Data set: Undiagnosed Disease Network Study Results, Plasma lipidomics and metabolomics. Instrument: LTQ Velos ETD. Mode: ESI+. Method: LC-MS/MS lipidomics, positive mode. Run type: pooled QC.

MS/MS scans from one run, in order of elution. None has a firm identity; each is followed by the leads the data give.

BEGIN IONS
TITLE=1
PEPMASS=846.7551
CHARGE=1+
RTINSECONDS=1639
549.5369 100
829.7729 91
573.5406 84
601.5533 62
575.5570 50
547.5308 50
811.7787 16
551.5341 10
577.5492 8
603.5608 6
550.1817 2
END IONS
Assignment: The ion is C53H100NO6+. This scan alone may not settle the call.

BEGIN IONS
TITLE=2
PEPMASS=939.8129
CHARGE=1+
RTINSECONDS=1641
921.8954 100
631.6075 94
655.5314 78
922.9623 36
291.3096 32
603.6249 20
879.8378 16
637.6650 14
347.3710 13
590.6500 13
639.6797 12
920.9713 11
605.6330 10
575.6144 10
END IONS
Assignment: Best ion formula, uncertain: C59H107N2O6+. Another ion of the same compound would help confirm this. Confidence 0.74.
Peak assignments: m/z 655.5314 C42H71O5+; m/z 631.6075 C45H77N+•; m/z 605.6330 C40H81N2O+; m/z 575.6144 C40H79O+

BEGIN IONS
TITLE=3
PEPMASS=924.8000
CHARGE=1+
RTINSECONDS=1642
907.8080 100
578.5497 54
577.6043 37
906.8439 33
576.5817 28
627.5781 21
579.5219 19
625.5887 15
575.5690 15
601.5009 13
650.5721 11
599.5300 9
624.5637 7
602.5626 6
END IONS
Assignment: Best ion formula, uncertain: C59H106NO6+. This scan alone may not settle the call.

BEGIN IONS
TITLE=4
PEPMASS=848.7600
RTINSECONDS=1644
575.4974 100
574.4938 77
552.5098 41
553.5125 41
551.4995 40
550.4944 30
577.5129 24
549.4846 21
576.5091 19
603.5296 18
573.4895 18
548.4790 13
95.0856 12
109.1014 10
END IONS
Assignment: The ion is C53H100NO6+. What was isolated is the M+2 isotope of that ion.

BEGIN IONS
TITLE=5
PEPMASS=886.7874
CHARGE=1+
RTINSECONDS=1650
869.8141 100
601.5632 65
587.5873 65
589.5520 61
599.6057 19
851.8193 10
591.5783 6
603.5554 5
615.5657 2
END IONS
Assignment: Best ion formula, uncertain: C56H104NO6+.

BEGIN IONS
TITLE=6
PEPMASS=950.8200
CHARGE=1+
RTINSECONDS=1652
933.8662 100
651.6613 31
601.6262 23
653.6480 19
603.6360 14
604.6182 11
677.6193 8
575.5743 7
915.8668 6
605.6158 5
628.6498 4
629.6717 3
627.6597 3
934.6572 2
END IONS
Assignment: Best ion formula, uncertain: C61H108NO6+. Some main peaks are unassigned, so the spectrum may be mixed.

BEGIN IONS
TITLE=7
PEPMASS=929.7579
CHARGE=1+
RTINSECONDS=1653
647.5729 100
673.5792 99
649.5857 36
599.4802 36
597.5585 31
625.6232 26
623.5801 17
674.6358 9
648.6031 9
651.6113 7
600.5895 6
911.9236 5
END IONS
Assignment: Likely formula C59H102O6 ([M+Na]+, ion C59H102NaO6+). Class: Glycerolipids. This scan alone may not settle the call. Confidence 0.90.
Peak assignments: m/z 651.6113 C45H79O2+; m/z 647.5729 C43H76NaO2+; m/z 623.5801 C43H75O2+; m/z 599.4802 C40H64NaO2+; m/z 597.5585 C39H74NaO2+

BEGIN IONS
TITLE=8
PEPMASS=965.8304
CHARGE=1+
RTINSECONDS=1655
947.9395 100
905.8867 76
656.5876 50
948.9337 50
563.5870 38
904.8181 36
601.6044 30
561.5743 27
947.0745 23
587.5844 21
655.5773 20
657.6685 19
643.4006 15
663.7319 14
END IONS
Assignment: Best ion formula, uncertain: C61H109N2O6+. Another ion of the same compound would help confirm this.

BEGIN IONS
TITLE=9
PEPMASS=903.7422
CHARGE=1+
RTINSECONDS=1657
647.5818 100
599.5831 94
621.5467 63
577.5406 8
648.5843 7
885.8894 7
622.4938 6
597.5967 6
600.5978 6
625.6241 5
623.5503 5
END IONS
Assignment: The ion is C57H100NaO6+. This scan alone may not settle the call.

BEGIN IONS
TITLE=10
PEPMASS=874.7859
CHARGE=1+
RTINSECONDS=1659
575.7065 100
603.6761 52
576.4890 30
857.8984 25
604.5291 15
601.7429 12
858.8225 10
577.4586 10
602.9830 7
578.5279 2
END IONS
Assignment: Best ion formula, uncertain: C55H104NO6+.

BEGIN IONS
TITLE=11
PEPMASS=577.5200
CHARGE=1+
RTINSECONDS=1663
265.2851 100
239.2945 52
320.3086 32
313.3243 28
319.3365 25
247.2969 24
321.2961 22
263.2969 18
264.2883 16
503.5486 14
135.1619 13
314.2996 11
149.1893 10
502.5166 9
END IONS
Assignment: The ion is C37H69O4+. This scan alone may not settle the call.

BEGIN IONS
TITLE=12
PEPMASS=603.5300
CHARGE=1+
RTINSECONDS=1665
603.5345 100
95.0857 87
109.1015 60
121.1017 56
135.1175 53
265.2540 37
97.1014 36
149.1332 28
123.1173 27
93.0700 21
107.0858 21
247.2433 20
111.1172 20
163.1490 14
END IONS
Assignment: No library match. Tentative formulas, best first: C34H71N2O6+ 0.44. Fragments with one fitting formula: 163.1490 C12H19+, 149.1332 C11H17+, 135.1175 C10H15+, 123.1173 C9H15+, 121.1017 C9H13+, 111.1172 C8H15+, 109.1015 C8H13+, 107.0858 C8H11+, 97.1014 C7H13+, 95.0857 C7H11+, 93.0700 C7H9+.

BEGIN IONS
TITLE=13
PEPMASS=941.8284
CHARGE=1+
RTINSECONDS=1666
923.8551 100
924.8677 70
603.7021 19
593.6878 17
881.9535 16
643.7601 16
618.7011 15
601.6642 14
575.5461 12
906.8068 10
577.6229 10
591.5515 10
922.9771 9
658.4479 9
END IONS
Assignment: The ion is C59H109N2O6+. Another ion of the same compound would help confirm this.

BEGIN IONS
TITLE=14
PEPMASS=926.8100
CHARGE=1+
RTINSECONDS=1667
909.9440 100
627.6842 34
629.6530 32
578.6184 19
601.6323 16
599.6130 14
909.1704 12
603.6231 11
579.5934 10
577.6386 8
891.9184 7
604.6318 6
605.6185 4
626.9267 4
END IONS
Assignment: Best ion formula, uncertain: C59H106NO6+. What was isolated is the M+2 isotope of that ion.

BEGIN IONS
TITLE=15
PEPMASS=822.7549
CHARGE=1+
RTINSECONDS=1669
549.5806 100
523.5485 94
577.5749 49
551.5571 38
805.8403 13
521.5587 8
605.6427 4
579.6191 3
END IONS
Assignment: The ion is C51H100NO6+. This scan alone may not settle the call.

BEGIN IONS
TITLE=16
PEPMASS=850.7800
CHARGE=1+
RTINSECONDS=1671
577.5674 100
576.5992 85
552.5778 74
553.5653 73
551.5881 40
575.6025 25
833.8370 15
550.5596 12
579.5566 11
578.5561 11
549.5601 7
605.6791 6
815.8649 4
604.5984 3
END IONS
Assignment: Best ion formula, uncertain: C53H102NO6+. What was isolated is the M+2 isotope of that ion.

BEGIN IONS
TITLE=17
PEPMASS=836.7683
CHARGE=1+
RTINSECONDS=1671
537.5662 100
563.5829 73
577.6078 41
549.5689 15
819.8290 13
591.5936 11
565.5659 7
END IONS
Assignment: The ion is C52H102NO6+. This scan alone may not settle the call.

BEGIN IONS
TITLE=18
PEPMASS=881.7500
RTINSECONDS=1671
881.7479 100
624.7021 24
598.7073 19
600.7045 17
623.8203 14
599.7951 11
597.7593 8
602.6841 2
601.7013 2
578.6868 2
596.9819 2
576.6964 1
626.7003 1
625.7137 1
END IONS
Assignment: The ion is C55H100NaO6+. What was isolated is the M+2 isotope of that ion.

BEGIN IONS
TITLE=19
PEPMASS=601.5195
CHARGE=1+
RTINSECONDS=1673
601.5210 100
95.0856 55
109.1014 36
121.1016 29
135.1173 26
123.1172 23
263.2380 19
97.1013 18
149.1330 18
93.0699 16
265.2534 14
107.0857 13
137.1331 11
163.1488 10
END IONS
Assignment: Best ion formula, uncertain: C39H69O4+. Confidence 0.85.
Peak assignments: m/z 601.5210 C39H69O4+ (precursor); m/z 265.2534 C18H33O+; m/z 263.2380 C18H31O+; m/z 163.1488 C12H19+; m/z 149.1330 C11H17+; m/z 137.1331 C10H17+; m/z 135.1173 C10H15+; m/z 123.1172 C9H15+; m/z 121.1016 C9H13+; m/z 109.1014 C8H13+; m/z 107.0857 C8H11+; m/z 97.1013 C7H13+; m/z 95.0856 C7H11+; m/z 93.0699 C7H9+

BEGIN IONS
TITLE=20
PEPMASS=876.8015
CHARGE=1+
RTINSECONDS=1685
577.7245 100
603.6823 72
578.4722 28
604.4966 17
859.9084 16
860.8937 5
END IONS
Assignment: The ion is C55H106NO6+. This scan alone may not settle the call.

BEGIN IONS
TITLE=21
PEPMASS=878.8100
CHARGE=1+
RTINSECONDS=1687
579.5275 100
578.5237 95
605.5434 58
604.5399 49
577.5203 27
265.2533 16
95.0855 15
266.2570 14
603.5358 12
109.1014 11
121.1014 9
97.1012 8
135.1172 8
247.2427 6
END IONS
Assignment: Best ion formula, uncertain: C55H106NO6+. What was isolated is the M+2 isotope of that ion.

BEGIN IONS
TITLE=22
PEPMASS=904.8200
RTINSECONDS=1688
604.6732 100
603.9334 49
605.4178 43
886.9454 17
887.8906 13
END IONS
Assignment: Best ion formula, uncertain: C57H108NO6+. What was isolated is the M+2 isotope of that ion.

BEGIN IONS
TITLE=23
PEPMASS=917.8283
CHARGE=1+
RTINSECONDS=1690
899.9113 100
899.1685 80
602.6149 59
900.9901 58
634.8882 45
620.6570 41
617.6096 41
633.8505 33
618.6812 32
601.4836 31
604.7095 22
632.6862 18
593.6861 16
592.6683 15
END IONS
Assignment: Best ion formula, uncertain: C57H109N2O6+. This scan alone may not settle the call.

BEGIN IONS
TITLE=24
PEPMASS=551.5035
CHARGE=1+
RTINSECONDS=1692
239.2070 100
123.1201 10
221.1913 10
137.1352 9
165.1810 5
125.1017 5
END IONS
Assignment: The ion is C35H67O4+. This scan alone may not settle the call.

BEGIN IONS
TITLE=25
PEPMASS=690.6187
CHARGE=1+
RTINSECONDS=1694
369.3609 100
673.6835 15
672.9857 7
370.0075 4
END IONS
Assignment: Best ion formula, uncertain: C47H80NO2+. Confidence 0.59.

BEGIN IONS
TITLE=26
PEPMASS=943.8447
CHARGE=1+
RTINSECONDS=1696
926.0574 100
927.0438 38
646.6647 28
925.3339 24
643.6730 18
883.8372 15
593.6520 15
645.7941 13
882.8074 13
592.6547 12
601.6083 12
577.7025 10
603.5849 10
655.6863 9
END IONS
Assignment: Best ion formula, uncertain: C59H111N2O6+. Another ion of the same compound would help confirm this.

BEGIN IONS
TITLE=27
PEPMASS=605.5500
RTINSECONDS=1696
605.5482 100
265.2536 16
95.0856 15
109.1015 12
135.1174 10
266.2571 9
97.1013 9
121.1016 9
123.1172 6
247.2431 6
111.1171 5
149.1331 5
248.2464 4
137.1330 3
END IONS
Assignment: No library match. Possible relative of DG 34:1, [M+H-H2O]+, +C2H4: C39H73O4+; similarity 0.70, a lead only. Tentative formulas, best first: C39H73O4+ 0.60. Assuming C39H73O4+: fragments: 265.2536 C18H33O+, 247.2431 C18H31+, 149.1331 C11H17+, 137.1330 C10H17+, 135.1174 C10H15+, 123.1172 C9H15+, 121.1016 C9H13+, 111.1171 C8H15+, 109.1015 C8H13+, 97.1013 C7H13+, 95.0856 C7H11+.

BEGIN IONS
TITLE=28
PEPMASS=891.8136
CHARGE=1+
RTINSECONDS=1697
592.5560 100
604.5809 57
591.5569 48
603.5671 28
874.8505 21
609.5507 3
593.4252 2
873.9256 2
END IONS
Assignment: Best ion formula, uncertain: C55H107N2O6+. Another ion of the same compound would help confirm this. Confidence 0.80.
Peak assignments: m/z 603.5671 C35H75N2O5+

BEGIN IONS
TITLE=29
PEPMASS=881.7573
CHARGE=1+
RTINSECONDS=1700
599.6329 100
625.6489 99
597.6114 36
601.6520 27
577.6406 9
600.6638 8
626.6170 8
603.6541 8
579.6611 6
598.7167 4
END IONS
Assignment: The ion is C55H102NaO6+. This scan alone may not settle the call.
